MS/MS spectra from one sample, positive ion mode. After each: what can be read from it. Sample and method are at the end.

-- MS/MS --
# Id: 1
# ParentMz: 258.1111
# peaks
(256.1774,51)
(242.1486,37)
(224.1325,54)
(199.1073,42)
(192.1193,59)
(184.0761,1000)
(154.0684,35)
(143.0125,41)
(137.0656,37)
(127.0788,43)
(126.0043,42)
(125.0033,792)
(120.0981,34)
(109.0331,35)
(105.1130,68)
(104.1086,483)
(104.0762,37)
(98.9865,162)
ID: The ion is C8H21NO6P+. A better scan would help confirm this. Some main peaks are unassigned, so the spectrum may be mixed. RT 0.8 min.

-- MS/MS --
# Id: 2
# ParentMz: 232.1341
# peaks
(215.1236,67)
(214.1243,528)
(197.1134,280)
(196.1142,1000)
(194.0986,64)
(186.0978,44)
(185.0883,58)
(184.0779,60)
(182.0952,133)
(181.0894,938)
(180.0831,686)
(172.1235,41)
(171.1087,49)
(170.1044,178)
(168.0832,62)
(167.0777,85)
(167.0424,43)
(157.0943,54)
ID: Neutral losses: H2O to 214.1243, 2 H2O to 196.1142. RT 2.7 min.

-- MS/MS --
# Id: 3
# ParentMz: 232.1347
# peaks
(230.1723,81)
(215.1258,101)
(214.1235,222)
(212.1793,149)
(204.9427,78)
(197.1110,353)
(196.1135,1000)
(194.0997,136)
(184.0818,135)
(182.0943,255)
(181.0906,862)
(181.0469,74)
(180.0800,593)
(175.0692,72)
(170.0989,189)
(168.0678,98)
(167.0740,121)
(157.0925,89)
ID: Neutral losses: H2O to 214.1235, 2 H2O to 196.1135. RT 2.8 min.

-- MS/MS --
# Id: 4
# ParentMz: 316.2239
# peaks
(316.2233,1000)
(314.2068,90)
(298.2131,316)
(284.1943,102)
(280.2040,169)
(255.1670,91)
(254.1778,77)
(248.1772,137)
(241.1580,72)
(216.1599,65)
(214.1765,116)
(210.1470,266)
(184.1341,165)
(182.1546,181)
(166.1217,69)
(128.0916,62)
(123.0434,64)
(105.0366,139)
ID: Formula candidates: C20H30NO2+ (56% of fragment height). If right, neutral C20H29NO2, [M+H]+. If C20H30NO2+: assigned ions: 298.2131 C20H28NO+, 280.2040 C20H26N+, 241.1580 C17H21O+, 210.1470 C12H20NO2+, 184.1341 C10H18NO2+, 182.1546 C11H20NO+, 166.1217 C10H16NO+, 123.0434 C7H7O2+. Neutral losses: H2O to 298.2131, 2 H2O to 280.2040. RT 3.7 min.

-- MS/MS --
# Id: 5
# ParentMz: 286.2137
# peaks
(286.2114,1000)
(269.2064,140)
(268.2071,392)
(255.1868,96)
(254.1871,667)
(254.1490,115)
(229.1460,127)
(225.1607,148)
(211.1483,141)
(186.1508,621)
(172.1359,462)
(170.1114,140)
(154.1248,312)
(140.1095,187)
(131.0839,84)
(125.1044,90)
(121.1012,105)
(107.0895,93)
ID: Neutral losses: CH4O to 254.1871. By mass alone: 121.1012 C9H13+. RT 4.0 min.

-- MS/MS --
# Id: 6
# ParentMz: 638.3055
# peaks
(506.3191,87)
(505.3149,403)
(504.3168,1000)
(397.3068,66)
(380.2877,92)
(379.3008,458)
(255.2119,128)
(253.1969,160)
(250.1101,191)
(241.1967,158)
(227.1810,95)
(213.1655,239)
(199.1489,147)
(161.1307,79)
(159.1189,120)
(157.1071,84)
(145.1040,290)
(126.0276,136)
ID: Ion formula probably C38H44N3O4S+. A better scan would help confirm this. RT 4.0 min.

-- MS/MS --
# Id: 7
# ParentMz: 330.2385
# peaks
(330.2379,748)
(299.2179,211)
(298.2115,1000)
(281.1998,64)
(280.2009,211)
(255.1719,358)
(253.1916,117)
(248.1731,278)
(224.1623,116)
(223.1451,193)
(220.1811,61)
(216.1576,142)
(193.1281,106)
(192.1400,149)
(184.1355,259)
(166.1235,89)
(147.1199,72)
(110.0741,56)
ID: Formula candidates: C16H32N3O4+ (72% of fragment height). If right, neutral C16H31N3O4, [M+H]+. If C16H32N3O4+: fragment formulas: 298.2115 C15H28N3O3+, 280.2009 C15H26N3O2+, 253.1916 C14H25N2O2+, 220.1811 C13H22N3+, 216.1576 C11H22NO3+, 166.1235 C10H16NO+. Neutral losses: CH4O to 298.2115. RT 4.0 min.

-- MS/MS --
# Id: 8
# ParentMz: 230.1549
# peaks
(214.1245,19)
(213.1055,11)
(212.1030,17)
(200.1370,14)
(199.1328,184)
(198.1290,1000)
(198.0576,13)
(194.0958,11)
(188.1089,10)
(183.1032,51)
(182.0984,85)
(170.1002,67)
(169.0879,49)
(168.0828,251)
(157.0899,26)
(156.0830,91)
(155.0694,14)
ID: Formula candidates: C15H20NO+ (33% of fragment height); C12H24NOS+ (60% of fragment height). If right, neutral C15H19NO, [M+H]+. Neutral losses: CH4O to 198.1290. RT 4.0 min.

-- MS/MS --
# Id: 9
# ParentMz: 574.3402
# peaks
(521.3127,248)
(520.3067,900) C29H46NO5S+
(504.3081,268)
(502.2958,285) C29H44NO4S+
(500.2894,179)
(395.2927,356) C27H39O2+
(377.2808,192) C27H37O+
(319.2432,176) C21H35S+
(253.1960,174)
(251.1824,184) C16H27S+
(250.1087,196)
(241.1912,189)
(227.1783,171) C17H23+
(213.1654,196)
(199.1489,228) C15H19+
(173.1348,182) C10H21S+
(145.1054,182) C8H17S+
(126.0245,1000)
ID: The ion is C29H52NO8S+. Class: Steroids and steroid derivatives. (p = 1.00). RT 4.1 min.

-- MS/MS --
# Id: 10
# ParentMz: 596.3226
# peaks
(594.2726,330)
(579.3137,63)
(578.3174,102)
(573.2408,132)
(561.3041,87)
(560.2939,209)
(555.2223,70)
(543.2817,57)
(542.2851,295)
(525.2858,174)
(525.2355,69)
(524.2770,494)
(502.2856,66) C25H44NO7S+
(435.2874,82)
(417.2788,105)
(258.1026,83)
(184.0763,178)
(148.0066,1000) C4H6NO3S+
ID: [M+Na]+ of C29H51NO8S; a weak lead is CC(CCC(O)C(C)C(=O)NCCS(=O)(=O)O)C1CCC2C3C(O)CC4CC(O)CCC4(C)C3CC(O)C12C or something close to it. Class: Steroids and steroid derivatives. (p = 0.65). RT 4.1 min.

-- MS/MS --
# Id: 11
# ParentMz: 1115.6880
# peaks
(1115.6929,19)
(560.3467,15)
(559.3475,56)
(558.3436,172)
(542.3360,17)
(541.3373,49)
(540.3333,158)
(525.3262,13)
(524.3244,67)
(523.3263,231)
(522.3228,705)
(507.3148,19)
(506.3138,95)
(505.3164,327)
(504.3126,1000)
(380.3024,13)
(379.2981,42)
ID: The ion is C58H103N2O14S2+. RT 4.3 min.

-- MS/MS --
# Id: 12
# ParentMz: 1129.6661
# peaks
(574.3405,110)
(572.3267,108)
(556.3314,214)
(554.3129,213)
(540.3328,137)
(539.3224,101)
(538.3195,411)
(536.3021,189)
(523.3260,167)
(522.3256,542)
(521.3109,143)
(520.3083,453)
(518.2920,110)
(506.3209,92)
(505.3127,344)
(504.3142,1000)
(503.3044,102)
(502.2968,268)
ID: Ion formula probably C58H101N2O15S2+. Another ion of the same compound would help confirm this. Some main peaks are unassigned, so the spectrum may be mixed. RT 4.3 min.

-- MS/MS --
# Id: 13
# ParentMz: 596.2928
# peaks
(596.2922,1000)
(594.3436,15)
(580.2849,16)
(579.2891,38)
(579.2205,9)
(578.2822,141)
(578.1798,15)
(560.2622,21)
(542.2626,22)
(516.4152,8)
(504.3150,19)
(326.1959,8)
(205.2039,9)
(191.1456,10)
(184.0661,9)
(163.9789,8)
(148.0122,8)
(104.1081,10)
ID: Neutral losses: H2O to 578.2822, 3 H2O to 542.2626. By mass alone: 104.1081 C5H14NO+. RT 4.8 min.

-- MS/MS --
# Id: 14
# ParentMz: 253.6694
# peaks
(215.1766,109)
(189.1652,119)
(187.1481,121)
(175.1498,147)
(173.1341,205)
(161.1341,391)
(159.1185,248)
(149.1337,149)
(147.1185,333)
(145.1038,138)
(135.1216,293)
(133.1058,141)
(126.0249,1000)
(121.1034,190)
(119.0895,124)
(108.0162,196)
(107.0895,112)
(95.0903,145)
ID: Not annotated. RT 5.0 min.

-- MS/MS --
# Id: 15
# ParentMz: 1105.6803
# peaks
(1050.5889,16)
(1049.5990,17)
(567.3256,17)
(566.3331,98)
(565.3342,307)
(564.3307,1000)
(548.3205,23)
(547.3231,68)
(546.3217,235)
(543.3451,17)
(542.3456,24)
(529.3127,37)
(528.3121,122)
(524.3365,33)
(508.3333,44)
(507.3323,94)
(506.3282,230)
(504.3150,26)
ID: Ion formula probably C58H102N2NaO12S2+. Some main peaks are unassigned, so the spectrum may be mixed. RT 5.1 min.

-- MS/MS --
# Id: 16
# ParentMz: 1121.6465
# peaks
(1121.6526,491) C58H102KN2O12S2+ (precursor)
(1105.6426,100)
(1104.6385,150)
(1103.6172,113)
(1068.6144,109) C55H99KNO12S2+
(1067.5487,101)
(1052.6063,152)
(1051.6107,331)
(1050.6041,753) C55H97KNO11S2+
(1049.6034,1000) C58H94KN2O8S2+
(581.2944,187)
(580.2994,643)
(564.3101,122)
(545.2844,110)
(544.2800,298)
(542.2609,131)
(507.3287,187)
(506.3267,404)
ID: Ion formula probably C58H102KN2O12S2+. Another ion of the same compound would help confirm this. (p = 0.84). RT 5.2 min.

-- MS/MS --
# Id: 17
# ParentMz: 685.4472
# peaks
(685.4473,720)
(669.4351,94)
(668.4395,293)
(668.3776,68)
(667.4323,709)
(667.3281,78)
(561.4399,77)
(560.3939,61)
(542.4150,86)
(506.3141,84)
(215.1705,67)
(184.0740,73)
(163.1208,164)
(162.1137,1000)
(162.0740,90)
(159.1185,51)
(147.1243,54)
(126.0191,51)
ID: By mass alone: 147.1243 C5H15N4O+, 126.0191 C5H4NO3+. RT 5.2 min.

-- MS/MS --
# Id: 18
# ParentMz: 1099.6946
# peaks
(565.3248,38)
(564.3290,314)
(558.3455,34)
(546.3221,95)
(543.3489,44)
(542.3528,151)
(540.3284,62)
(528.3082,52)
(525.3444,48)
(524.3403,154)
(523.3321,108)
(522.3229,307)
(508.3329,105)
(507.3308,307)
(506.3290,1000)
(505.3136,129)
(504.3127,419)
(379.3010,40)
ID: Ion formula probably C54H105N2O16P2+. Another ion of the same compound would help confirm this. RT 5.3 min.

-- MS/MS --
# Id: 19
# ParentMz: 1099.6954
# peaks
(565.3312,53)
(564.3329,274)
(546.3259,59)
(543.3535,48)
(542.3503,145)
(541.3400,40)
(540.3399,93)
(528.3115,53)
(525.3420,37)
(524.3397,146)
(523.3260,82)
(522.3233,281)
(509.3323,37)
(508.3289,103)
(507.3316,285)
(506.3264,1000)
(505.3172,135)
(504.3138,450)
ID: Tentatively the lipid PC 19:1 (C27H52NO8P, [2M+H]+). Another ion of the same compound would help confirm this. (p = 0.67). RT 5.4 min.

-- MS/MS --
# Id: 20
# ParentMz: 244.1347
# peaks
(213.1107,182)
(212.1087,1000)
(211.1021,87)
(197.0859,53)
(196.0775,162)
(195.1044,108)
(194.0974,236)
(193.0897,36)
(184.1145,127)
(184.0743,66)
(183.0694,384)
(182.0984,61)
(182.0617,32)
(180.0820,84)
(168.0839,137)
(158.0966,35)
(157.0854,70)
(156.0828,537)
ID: Probably not a sample metabolite as such: calcium adduct ion, CaC14H22N+. (p = 0.70). RT 5.5 min.

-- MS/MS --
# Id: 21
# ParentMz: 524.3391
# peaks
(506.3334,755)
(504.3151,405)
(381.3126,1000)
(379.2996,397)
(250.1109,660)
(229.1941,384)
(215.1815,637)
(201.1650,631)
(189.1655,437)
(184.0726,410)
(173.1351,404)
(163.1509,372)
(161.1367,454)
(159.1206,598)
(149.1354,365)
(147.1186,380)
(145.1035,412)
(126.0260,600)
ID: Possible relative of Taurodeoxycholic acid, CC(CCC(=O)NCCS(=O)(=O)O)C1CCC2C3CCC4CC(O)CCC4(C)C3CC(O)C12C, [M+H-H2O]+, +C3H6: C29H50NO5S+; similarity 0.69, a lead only. Formula candidates: C29H50NO5S+ (77% of fragment height). RT 5.6 min.

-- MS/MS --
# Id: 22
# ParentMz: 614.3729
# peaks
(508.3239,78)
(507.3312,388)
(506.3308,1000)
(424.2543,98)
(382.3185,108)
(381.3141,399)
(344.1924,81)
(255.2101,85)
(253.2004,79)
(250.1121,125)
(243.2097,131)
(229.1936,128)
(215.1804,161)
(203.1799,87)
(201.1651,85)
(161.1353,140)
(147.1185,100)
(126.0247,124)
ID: No confident match or formula. RT 5.8 min.

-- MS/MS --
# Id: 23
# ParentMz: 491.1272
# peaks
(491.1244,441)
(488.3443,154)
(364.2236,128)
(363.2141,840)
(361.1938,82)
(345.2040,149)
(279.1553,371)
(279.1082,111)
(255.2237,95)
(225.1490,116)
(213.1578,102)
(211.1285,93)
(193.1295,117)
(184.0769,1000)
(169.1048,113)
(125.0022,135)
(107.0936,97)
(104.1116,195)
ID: Unknown. RT 5.8 min.

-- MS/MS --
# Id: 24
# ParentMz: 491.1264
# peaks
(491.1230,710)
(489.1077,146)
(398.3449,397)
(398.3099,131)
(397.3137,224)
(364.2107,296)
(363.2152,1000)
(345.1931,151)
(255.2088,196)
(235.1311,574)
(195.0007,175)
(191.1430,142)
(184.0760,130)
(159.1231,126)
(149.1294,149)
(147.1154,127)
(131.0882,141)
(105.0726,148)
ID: Ion formula probably C28H25Cl2N2O2+. Another ion of the same compound would help confirm this. Some main peaks are unassigned, so the spectrum may be mixed. RT 6.0 min.

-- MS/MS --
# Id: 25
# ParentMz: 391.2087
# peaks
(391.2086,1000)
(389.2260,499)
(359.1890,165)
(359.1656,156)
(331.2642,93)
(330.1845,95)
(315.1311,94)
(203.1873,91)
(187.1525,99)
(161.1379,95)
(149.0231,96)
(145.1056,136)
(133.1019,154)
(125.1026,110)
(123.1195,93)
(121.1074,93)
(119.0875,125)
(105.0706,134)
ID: By mass alone: 133.1019 C10H13+, 105.0706 C8H9+. RT 6.0 min.

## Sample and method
Source given for the study: animalia
Acquired on: maXis
Preparation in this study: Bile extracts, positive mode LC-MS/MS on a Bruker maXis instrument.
Method: positive mode LC-MS/MS, maXis
Material: bile
Study: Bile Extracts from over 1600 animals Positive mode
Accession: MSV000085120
